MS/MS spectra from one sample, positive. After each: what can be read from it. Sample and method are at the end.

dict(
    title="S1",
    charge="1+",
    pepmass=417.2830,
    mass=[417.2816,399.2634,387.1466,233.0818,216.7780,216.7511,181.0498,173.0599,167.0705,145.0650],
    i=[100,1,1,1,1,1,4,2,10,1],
    annotation=["C20H42NaO7+ (precursor)","","","","","","","","C9H11O3+","C10H9O+"]
)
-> Best ion formula, uncertain: C20H42NaO7+. Another ion of the same compound would help confirm this. (p = 0.57). Eluted at 5.9 min. Collision energy 40.

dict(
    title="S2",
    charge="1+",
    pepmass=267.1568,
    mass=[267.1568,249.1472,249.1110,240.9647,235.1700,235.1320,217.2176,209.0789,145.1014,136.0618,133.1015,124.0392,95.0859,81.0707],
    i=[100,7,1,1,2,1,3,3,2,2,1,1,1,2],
    annotation=["C13H24NaO4+ (precursor)","C13H22NaO3+","","","","C12H20NaO3+","","C9H14NaO4+","C11H13+","","C10H13+","","C7H11+","C6H9+"]
)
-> Best ion formula, uncertain: C13H24NaO4+. (p = 0.51) The spectrum may be mixed. Eluted at 5.9 min. Collision energy 40.

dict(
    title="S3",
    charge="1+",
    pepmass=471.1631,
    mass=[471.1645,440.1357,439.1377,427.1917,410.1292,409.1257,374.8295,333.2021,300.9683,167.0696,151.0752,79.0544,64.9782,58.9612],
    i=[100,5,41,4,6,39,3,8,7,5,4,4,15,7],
    annotation=["C23H28NaO9+ (precursor)","","C22H24NaO8+","","","C21H22NaO7+","","","","","C9H11O2+","C6H7+","",""]
)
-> Ion C23H28NaO9+, likely [M+Na]+ of C23H28O9; structure open. This scan alone may not settle the call. (p = 0.75). Eluted at 5.9 min. Collision energy 40.

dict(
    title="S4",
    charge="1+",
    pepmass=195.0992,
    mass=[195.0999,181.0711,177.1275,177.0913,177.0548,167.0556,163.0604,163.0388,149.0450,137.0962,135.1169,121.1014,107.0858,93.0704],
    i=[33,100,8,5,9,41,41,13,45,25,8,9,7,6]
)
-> Best ion formula, uncertain: C9H16NaO3+. Possibly formed in the source. Much of the strong signal is not assigned to this ion. Eluted at 5.9 min. Collision energy 40.

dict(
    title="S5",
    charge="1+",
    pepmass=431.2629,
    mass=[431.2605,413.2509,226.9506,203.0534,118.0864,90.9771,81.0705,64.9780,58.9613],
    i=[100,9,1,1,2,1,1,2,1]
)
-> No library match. No formula scored well. Small ions: 118.0864 C5H12NO2+, 81.0705 C6H9+. Eluted at 5.9 min. Collision energy 40.

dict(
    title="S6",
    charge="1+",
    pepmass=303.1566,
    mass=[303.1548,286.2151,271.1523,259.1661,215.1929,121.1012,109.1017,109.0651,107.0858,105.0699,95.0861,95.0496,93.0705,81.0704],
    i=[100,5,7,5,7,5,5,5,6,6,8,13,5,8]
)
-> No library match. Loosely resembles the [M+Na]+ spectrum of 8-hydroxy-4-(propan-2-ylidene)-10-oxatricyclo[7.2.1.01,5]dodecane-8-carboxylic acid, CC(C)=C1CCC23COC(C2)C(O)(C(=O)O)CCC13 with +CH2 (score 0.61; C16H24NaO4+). No formula scored well. Small ions: 121.1012 C9H13+, 109.1017 C8H13+, 109.0651 C7H9O+, 107.0858 C8H11+, 105.0699 C8H9+, 95.0861 C7H11+, 95.0496 C6H7O+, 93.0705 C7H9+, 81.0704 C6H9+. The spectrum may be mixed. Eluted at 5.9 min. Collision energy 40.

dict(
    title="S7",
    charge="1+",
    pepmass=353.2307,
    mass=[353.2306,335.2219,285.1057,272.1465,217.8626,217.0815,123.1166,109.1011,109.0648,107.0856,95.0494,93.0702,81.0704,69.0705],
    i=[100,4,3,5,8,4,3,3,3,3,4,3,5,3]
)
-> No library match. No formula scored well. Losses from the precursor: H2O to 335.2219. Small ions: 123.1166 C9H15+, 109.1011 C8H13+, 107.0856 C8H11+, 95.0494 C6H7O+, 93.0702 C7H9+, 81.0704 C6H9+, 69.0705 C5H9+. Eluted at 5.9 min. Collision energy 40.

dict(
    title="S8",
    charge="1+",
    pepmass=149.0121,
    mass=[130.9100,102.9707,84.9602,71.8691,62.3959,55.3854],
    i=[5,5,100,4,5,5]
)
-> Likely calcium adduct ion: CaC3H9O4+. This scan alone may not settle the call. (p = 0.94). Eluted at 5.9 min. Collision energy 40.

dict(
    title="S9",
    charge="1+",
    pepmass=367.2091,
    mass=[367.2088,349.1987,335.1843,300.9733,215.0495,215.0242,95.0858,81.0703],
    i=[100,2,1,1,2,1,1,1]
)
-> Ion C18H32NaO6+, likely [M+Na]+ of C18H32O6; structure open. Eluted at 5.9 min. Collision energy 40.

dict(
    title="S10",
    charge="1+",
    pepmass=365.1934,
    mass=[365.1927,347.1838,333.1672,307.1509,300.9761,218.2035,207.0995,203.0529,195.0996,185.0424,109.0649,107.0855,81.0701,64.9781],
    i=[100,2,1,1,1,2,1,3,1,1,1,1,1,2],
    annotation=["C18H30NaO6+ (precursor)","C18H28NaO5+","C17H26NaO5+","C15H24NaO5+","","C16H26+•","C10H16NaO3+","C6H12NaO6+","C9H16NaO3+","C6H10NaO5+","C7H9O+","C8H11+","C6H9+",""]
)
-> Ion C18H30NaO6+, likely [M+Na]+ of C18H30O6; structure open. (p = 0.87). Eluted at 5.9 min. Collision energy 40.

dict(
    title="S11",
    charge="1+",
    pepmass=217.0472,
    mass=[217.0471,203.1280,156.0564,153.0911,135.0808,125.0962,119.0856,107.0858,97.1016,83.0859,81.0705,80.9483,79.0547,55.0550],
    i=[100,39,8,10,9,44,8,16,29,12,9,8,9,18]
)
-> Ion C10H10NaO4+, likely [M+Na]+ of C10H10O4; structure open. Eluted at 5.9 min. Collision energy 40.

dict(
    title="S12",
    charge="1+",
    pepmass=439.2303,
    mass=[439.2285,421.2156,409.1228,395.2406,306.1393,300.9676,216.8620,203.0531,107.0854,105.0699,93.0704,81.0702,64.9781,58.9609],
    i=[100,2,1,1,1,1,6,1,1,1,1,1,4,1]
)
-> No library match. No formula scored well. Losses from the precursor: CO2 to 395.2406. Small ions: 107.0854 C8H11+, 105.0699 C8H9+, 93.0704 C7H9+, 81.0702 C6H9+. Eluted at 5.9 min. Collision energy 40.

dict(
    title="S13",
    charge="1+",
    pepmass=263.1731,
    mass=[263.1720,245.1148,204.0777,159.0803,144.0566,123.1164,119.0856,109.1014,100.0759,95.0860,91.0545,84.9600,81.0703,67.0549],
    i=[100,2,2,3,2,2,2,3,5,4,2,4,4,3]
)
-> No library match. No formula scored well. Small ions: 123.1164 C9H15+, 109.1014 C8H13+, 100.0759 C5H10NO+, 95.0860 C7H11+, 81.0703 C6H9+, 67.0549 C5H7+. The spectrum may be mixed. Eluted at 5.9 min. Collision energy 40.

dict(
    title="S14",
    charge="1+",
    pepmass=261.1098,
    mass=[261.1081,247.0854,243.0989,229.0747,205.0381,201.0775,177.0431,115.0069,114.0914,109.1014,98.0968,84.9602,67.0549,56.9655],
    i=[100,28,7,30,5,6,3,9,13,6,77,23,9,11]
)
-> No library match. No formula scored well. Small ions: 109.1014 C8H13+, 98.0968 C6H12N+, 67.0549 C5H7+. Eluted at 5.9 min. Collision energy 40.

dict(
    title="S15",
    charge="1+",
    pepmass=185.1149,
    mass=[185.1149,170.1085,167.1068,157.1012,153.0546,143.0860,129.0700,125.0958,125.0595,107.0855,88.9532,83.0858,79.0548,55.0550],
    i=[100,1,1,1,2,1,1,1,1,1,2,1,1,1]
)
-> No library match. No formula scored well. Eluted at 5.9 min. Collision energy 40.

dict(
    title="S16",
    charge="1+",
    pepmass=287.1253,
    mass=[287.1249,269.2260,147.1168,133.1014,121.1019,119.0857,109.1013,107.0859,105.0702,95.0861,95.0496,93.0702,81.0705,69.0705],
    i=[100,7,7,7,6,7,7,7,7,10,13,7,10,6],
    annotation=["C15H20NaO4+ (precursor)","","C11H15+","C10H13+","C9H13+","C9H11+","C8H13+","C8H11+","C8H9+","C7H11+","C6H7O+","C7H9+","C6H9+","C5H9+"]
)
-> Ion C15H20NaO4+, likely [M+Na]+ of C15H20O4; structure open. (p = 0.90) The spectrum may be mixed. Eluted at 5.9 min. Collision energy 40.

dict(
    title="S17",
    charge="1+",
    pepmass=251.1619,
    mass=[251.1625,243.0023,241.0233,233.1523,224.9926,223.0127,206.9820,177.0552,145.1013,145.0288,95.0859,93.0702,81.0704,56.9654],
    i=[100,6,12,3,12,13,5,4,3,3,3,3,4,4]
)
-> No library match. No formula scored well. Small ions: 95.0859 C7H11+, 81.0704 C6H9+. The spectrum may be mixed. Eluted at 5.9 min. Collision energy 40.

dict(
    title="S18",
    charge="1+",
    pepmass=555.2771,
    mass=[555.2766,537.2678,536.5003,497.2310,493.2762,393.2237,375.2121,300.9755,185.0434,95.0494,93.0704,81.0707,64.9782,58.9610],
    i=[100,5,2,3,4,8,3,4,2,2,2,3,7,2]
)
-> Best ion formula, uncertain: C26H44NaO11+. Eluted at 5.9 min. Collision energy 40.

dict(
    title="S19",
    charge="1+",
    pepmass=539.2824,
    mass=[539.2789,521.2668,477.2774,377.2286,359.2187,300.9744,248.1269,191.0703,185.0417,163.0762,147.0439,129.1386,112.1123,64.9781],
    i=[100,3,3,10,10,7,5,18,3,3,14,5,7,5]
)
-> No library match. Ranked ion formulas (unconfirmed): C26H44N4O4PS+ (84% of fragment height). Losses from the precursor: C6H12O6 to 359.2187. Small ions: 129.1386 C7H17N2+, 112.1123 C7H14N+. Eluted at 5.9 min. Collision energy 40.

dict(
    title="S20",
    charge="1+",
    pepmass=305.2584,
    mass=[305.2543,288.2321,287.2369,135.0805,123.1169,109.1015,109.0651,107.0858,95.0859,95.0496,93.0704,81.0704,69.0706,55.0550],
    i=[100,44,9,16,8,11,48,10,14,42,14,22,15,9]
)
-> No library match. Ranked ion formulas (unconfirmed): C19H33N2O+ (96% of fragment height). The first would be C19H32N2O as [M+H]+. Under C19H33N2O+: peaks explained: 288.2321 C19H30NO+, 135.0805 C9H11O+, 123.1169 C9H15+, 109.1015 C8H13+, 109.0651 C7H9O+, 107.0858 C8H11+, 95.0859 C7H11+, 95.0496 C6H7O+, 93.0704 C7H9+, 81.0704 C6H9+, 69.0706 C5H9+, 55.0550 C4H7+. Losses from the precursor: NH3 to 288.2321. The spectrum may be mixed. Eluted at 5.9 min. Collision energy 40.

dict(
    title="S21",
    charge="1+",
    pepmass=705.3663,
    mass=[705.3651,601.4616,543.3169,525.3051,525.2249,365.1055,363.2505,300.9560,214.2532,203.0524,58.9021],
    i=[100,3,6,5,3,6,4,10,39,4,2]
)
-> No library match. No formula scored well. Losses from the precursor: C6H10O5 to 543.3169, C6H12O6 to 525.3051. Eluted at 5.9 min. Collision energy 40.

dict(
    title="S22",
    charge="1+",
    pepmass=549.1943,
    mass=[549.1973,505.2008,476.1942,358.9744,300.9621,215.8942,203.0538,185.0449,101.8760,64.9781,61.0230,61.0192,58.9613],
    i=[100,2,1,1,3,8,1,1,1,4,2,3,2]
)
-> Best ion formula, uncertain: C25H34NaO12+. This scan alone may not settle the call. Eluted at 5.9 min. Collision energy 40.

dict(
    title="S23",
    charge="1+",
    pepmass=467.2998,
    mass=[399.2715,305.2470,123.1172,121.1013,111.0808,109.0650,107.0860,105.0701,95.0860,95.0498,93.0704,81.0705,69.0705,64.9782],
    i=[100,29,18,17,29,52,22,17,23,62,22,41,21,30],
    annotation=["","C20H33O2+","C9H15+","C9H13+","C7H11O+","C7H9O+","C8H11+","C8H9+","C7H11+","C6H7O+","C7H9+","C6H9+","C5H9+",""]
)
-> Best ion formula, uncertain: C26H43O7+. Another ion of the same compound would help confirm this. (p = 0.83) The spectrum may be mixed. Eluted at 5.9 min. Collision energy 40.

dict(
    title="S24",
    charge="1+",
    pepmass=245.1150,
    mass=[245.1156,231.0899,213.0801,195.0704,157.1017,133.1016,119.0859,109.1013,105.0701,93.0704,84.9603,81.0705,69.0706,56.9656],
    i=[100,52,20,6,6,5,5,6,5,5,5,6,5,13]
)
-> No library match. No formula scored well. Small ions: 133.1016 C10H13+, 119.0859 C9H11+, 109.1013 C8H13+, 105.0701 C8H9+, 93.0704 C7H9+, 81.0705 C6H9+, 69.0706 C5H9+. Eluted at 5.9 min. Collision energy 40.

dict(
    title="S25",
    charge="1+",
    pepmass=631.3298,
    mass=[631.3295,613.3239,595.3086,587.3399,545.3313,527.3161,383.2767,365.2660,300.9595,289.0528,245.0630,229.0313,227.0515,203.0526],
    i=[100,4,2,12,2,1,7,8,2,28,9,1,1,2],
    annotation=["C29H52NaO13+ (precursor)","C29H50NaO12+","","C28H52NaO11+","C26H50NaO10+","","C20H40NaO5+","C20H38NaO4+","","C9H14NaO9+","C8H14NaO7+","C7H10NaO7+","","C6H12NaO6+"]
)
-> Ion C29H52NaO13+, likely [M+Na]+ of C29H52O13; structure open. (p = 0.73). Eluted at 5.9 min. Collision energy 40.

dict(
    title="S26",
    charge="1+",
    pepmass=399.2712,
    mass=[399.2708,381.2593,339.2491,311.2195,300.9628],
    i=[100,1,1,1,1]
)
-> Best ion formula, uncertain: C20H40NaO6+. This scan alone may not settle the call. Eluted at 5.9 min. Collision energy 40.

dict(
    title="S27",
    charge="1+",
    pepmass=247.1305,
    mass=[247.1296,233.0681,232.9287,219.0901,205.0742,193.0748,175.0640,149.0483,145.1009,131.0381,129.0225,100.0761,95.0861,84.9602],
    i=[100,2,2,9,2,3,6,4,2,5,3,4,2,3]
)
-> Ion C13H20NaO3+, likely [M+Na]+ of C13H20O3; structure open. Eluted at 5.9 min. Collision energy 40.

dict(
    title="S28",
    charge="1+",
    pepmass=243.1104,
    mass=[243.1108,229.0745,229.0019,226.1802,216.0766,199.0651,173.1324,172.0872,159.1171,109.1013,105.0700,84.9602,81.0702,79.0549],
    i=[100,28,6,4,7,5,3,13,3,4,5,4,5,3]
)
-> Best ion formula, uncertain: C12H16N2NaO2+. Another ion of the same compound would help confirm this. Eluted at 5.9 min. Collision energy 40.

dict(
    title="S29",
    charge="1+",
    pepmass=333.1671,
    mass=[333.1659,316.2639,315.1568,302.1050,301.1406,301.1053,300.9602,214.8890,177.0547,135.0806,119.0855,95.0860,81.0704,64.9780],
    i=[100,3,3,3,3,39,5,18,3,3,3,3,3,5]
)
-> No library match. No formula scored well. Small ions: 119.0855 C9H11+, 95.0860 C7H11+, 81.0704 C6H9+. The spectrum may be mixed. Eluted at 5.9 min. Collision energy 40.

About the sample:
Organism: Triticum aestivum
Mass spectrometer: Thermo Q Exactive HF-X Orbitrap
Strain: Zhengmai 7698
Extract: 80% methanol
Method: positive polarity, C18
Material: grain
Run details: cultivar: ZM7698; sample source: wheat grains
Dataset: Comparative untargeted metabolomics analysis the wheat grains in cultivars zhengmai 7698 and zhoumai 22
